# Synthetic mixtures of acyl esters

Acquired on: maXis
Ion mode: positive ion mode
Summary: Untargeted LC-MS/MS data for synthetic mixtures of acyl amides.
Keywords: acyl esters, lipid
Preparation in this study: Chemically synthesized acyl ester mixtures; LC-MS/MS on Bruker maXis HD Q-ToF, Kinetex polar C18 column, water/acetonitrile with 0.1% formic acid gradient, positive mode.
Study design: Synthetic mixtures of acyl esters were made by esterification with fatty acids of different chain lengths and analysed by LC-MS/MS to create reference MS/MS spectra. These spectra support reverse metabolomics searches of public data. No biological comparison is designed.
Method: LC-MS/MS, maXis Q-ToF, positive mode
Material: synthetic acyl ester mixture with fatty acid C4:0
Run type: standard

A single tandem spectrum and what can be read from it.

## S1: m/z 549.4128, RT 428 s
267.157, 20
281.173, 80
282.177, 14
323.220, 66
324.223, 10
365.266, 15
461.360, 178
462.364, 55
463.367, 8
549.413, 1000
Tentative composition C31H58NaO6+.
Annotated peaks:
  549.413 C31H58NaO6+ precursor
  365.266 C20H38NaO4+
  281.173 C14H26NaO4+
  267.157 C13H24NaO4+
